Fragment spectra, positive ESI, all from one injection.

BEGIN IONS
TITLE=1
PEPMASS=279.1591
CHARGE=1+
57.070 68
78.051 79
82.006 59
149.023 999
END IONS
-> Ion C16H23O4+, likely [M+H]+ of C16H22O4; structure open. Class: Benzene and substituted derivatives. Estimated probability 0.73. Eluted at 12.3 min. Collision energy 30.
Structure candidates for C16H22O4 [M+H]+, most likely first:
Dibutyl phthalate, CCCCOC(=O)c1ccccc1C(=O)OCCCC (0.26)
Diisobutyl phthalate, CC(C)COC(=O)c1ccccc1C(=O)OCC(C)C (0.15)
MEHP, CCCCC(CC)COC(=O)c1ccccc1C(=O)O (0.04)
Octyl hydrogen phthalate, CCCCCCCCOC(=O)c1ccccc1C(=O)O (0.04)
none of these (0.51)
Annotated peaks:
57.070 C4H9+
149.023 C8H5O3+ (C8H18O lost)

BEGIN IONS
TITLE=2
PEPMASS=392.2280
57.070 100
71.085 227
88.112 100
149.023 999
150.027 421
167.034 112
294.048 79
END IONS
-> Small ions: 88.112 C5H14N+, 71.085 C5H11+, 57.070 C4H9+. No formula scored well. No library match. The spectrum may be mixed. Eluted at 12.3 min. Collision energy 30.

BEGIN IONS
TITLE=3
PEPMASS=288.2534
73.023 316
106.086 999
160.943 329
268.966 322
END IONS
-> Ion C16H34NO3+, likely [M+H]+ of C16H33NO3; structure open. Estimated probability 0.73. The spectrum may be mixed. Eluted at 12.3 min. Collision energy 30.
Structure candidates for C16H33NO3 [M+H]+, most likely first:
Lauryl diethanolamide, CCCCCCCCCCCC(=O)N(CCO)CCO (0.32)
none of these (0.68)
Annotated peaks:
106.086 C4H12NO2+ (C12H22O lost)

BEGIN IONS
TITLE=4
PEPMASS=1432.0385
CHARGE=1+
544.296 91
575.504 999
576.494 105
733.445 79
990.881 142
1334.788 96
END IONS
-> The ion is C78H149N2O16P2+. This ion alone may not settle the call. Some main peaks are unassigned, so the spectrum may be mixed. Eluted at 12.3 min. Collision energy 30.

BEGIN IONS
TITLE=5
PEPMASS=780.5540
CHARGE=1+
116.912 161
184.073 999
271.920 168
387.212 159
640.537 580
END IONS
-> Ion C44H79NO8P+, likely [M+H]+ of C44H78NO8P; structure open. Eluted at 12.3 min. Collision energy 30.

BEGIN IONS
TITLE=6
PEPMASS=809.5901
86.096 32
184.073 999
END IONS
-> Probably PC 38:5, C46H82NO8P, as [M+H]+. What was isolated is the M+1 isotope of that ion. Estimated probability 0.76. Eluted at 12.3 min. Collision energy 30.

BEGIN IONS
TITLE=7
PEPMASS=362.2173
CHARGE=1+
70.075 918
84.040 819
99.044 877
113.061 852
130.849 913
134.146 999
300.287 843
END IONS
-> The ion is C17H32NO7+. A better scan would help confirm this. Some main peaks are unassigned, so the spectrum may be mixed. Eluted at 12.4 min. Collision energy 30.

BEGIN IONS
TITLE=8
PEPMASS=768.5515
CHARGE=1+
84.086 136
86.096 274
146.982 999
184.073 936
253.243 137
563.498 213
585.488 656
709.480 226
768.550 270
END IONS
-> Tentative composition C41H80NNaO8P+. Class: Glycerophospholipids. Estimated probability 0.74. Eluted at 12.4 min. Collision energy 30.
Annotated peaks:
86.096 C5H12N+
146.982 C2H5NaO4P+
585.488 C38H65O4+ (C3H15NNaO4P lost)
768.550 precursor

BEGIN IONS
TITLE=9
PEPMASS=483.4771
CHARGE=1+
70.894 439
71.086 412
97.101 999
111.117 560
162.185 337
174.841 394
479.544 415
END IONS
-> Tentative composition C31H63O3+. A better scan would help confirm this. Estimated probability 0.71. Eluted at 12.4 min. Collision energy 30.
Structure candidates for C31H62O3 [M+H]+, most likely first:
Methyl 30-hydroxytriacontanoate, COC(=O)CCCCCCCCCCCCCCCCCCCCCCCCCCCCCO (0.07)
omega-hydroxyhentriacontanoic acid, O=C(O)CCCCCCCCCCCCCCCCCCCCCCCCCCCCCCO (0.05)
methyl (5S)-5-hydroxytriacontanoate, CCCCCCCCCCCCCCCCCCCCCCCCCC(O)CCCC(=O)OC (0.03)
none of these (0.85)
Annotated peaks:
71.086 C5H11+
97.101 C7H13+
111.117 C8H15+

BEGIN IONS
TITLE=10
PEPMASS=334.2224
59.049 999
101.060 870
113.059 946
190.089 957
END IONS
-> Tentative composition C16H32NO6+. A better scan would help confirm this. Estimated probability 0.85. The spectrum may be mixed. Eluted at 12.4 min. Collision energy 30.
Annotated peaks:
59.049 C3H7O+
101.060 C5H9O2+
113.059 C6H9O2+

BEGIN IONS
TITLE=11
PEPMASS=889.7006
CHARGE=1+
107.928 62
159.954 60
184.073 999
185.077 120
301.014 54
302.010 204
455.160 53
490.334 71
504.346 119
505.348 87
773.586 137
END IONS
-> Tentatively the lipid PS O-43:2 (C49H94NO9P, [M+NH4]+). A better scan would help confirm this. Estimated probability 0.67. Eluted at 12.4 min. Collision energy 30.
Annotated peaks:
184.073 C5H15NO4P+

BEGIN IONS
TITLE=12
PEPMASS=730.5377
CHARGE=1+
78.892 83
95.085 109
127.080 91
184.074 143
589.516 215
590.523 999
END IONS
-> The ion is C40H77NO8P+. Eluted at 12.4 min. Collision energy 30.

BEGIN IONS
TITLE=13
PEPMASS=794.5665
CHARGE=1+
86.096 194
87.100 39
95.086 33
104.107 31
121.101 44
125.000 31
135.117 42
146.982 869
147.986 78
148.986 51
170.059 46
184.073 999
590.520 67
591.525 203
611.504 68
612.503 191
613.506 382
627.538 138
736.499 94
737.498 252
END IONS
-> Tentative composition C43H82NNaO8P+. Class: Glycerophospholipids. Estimated probability 0.74. Eluted at 12.4 min. Collision energy 30.
Annotated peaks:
86.096 C5H12N+
121.101 C9H13+
135.117 C10H15+
146.982 C2H5NaO4P+
170.059 C11H8NO+

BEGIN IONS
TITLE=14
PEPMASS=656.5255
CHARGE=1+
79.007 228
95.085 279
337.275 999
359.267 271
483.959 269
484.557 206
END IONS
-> Tentative composition C41H70NO5+. A better scan would help confirm this. Eluted at 12.4 min. Collision energy 30.

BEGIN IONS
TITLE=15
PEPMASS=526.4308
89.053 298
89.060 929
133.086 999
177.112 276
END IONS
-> Tentative composition C27H60NO8+. Estimated probability 0.62. Eluted at 12.4 min. Collision energy 30.

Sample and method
Instrument: Thermo Orbitrap ID-X Tribrid
Method: positive mode lipidomics, C18
Run type: pooled QC
Sample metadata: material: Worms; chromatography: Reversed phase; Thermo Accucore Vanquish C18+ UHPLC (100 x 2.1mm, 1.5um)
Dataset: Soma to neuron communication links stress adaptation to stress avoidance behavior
